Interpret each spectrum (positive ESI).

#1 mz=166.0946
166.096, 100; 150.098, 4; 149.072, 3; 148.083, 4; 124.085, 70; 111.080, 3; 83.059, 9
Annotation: Mass differences fit C2H2O to 124.085. Ranked ion formulas (unconfirmed): C6H13N3NaO+ (score 0.35, explains 69%). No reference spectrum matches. Retention 583 s.

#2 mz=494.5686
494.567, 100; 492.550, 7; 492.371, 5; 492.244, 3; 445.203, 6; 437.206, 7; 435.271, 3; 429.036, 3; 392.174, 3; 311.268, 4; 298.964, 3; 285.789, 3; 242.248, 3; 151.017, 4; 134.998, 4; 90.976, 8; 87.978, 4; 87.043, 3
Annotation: Tentative composition C34H72N+. A better scan would help confirm this. Retention 620 s.

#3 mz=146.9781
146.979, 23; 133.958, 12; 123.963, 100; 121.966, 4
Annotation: Reads as inorganic or metal-containing ion. Confidence 0.80. Retention 607 s.

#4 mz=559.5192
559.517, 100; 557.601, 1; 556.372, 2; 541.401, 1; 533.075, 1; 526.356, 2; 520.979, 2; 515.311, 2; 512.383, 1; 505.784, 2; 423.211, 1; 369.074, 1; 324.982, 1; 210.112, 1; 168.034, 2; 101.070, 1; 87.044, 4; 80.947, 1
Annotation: Tentative composition C34H68N2NaO2+. Another ion of the same compound would help confirm this. Retention 625 s.

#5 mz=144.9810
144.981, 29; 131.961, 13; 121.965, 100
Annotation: Reads as inorganic or metal-containing ion. Confidence 0.80. Retention 626 s.

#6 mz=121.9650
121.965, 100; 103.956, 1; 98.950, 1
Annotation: Reads as inorganic or metal-containing ion. A better scan would help confirm this. Confidence 0.64. Retention 603 s.

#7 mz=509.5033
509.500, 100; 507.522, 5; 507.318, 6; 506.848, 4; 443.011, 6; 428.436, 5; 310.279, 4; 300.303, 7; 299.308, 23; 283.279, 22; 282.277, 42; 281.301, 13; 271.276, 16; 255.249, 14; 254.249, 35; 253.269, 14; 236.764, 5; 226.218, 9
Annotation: Tentative composition C32H65N2O2+. Retention 580 s.

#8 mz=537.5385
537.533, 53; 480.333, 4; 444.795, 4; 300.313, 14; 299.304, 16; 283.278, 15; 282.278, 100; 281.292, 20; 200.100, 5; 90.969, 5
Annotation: [M+H]+ of C34H68N2O2; a weak lead is N-[2-(hexadecanoylamino)ethyl]hexadecanamide, CCCCCCCCCCCCCCCC(=O)NCCNC(=O)CCCCCCCCCCCCCCC or something close to it. Class: Fatty Acyls. A better scan would help confirm this. Confidence 0.63. Retention 625 s.
Ranked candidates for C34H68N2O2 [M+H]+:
  N-[2-(hexadecanoylamino)ethyl]hexadecanamide, CCCCCCCCCCCCCCCC(=O)NCCNC(=O)CCCCCCCCCCCCCCC: 63%
  other: 37%

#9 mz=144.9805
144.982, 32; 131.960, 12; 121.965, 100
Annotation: Reads as inorganic or metal-containing ion. Confidence 0.80. Retention 595 s.

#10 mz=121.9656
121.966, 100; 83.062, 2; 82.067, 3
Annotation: Reads as inorganic or metal-containing ion. A better scan would help confirm this. Confidence 0.62. Retention 607 s.

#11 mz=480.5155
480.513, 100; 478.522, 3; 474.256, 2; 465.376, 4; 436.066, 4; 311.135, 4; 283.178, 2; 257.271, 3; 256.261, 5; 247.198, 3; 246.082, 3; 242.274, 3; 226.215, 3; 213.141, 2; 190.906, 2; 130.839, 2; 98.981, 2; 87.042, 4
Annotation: Tentative composition C32H66NO+. A better scan would help confirm this. Retention 564 s.

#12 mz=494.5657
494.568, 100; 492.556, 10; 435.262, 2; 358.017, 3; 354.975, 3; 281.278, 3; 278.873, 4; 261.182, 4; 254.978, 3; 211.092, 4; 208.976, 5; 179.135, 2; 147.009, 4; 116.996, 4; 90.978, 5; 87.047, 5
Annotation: Tentative composition C34H72N+. A better scan would help confirm this. Retention 607 s.

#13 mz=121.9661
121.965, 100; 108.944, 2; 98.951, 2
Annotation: Reads as inorganic or metal-containing ion. A better scan would help confirm this. Confidence 0.58. Retention 612 s.

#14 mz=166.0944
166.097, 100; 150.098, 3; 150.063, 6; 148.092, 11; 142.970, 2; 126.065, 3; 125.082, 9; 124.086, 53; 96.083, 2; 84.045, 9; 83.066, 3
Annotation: Tentative composition C10H13O2+. What was isolated is the M+1 isotope of that ion. Retention 565 s.

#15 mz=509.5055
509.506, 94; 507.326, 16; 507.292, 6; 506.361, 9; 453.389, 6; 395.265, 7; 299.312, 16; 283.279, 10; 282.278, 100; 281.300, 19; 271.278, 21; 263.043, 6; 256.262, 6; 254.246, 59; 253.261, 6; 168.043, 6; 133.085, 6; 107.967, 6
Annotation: Tentative composition C32H65N2O2+. A better scan would help confirm this. Confidence 0.77. Retention 580 s.
Ranked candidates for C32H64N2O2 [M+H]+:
  N-[2-(tetradecanoylamino)ethyl]hexadecanamide, CCCCCCCCCCCCCCCC(=O)NCCNC(=O)CCCCCCCCCCCCC: 11%
  N-[4-(tetradecanoylamino)butyl]tetradecanamide, CCCCCCCCCCCCCC(=O)NCCCCNC(=O)CCCCCCCCCCCCC: 3%
  other: 86%

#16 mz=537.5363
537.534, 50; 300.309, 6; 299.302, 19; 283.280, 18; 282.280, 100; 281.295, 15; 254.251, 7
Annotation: [M+H]+ of C34H68N2O2; a weak lead is N-[2-(hexadecanoylamino)ethyl]hexadecanamide, CCCCCCCCCCCCCCCC(=O)NCCNC(=O)CCCCCCCCCCCCCCC or something close to it. Class: Fatty Acyls. A better scan would help confirm this. Confidence 0.63. Retention 626 s.
Ranked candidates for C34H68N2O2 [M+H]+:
  N-[2-(hexadecanoylamino)ethyl]hexadecanamide, CCCCCCCCCCCCCCCC(=O)NCCNC(=O)CCCCCCCCCCCCCCC: 63%
  other: 37%

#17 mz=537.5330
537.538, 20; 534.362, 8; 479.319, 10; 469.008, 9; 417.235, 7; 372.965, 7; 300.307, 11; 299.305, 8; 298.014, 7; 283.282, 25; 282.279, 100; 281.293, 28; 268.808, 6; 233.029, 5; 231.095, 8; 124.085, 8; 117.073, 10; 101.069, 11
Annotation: [M+H]+ of C34H68N2O2; a weak lead is N-[2-(hexadecanoylamino)ethyl]hexadecanamide, CCCCCCCCCCCCCCCC(=O)NCCNC(=O)CCCCCCCCCCCCCCC or something close to it. A better scan would help confirm this. Confidence 0.63. Retention 624 s.
Ranked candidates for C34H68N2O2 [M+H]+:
  N-[2-(hexadecanoylamino)ethyl]hexadecanamide, CCCCCCCCCCCCCCCC(=O)NCCNC(=O)CCCCCCCCCCCCCCC: 63%
  other: 37%

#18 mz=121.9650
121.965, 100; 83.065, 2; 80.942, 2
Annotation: Reads as inorganic or metal-containing ion. A better scan would help confirm this. Confidence 0.68. Retention 592 s.

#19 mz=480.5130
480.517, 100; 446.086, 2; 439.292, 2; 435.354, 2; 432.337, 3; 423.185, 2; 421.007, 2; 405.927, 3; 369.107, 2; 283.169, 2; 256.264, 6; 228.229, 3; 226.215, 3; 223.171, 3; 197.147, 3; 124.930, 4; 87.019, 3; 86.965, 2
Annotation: No formula scored well. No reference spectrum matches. Retention 565 s.

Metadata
Organism or sample type: Homo sapiens
Mass spectrometer: maXis impact HD
Study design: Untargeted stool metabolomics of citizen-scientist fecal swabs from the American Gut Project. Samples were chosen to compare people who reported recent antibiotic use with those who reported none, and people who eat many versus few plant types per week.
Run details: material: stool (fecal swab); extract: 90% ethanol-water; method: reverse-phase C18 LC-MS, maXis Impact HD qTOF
Data set: American Gut Phase 1 - Metabolomics
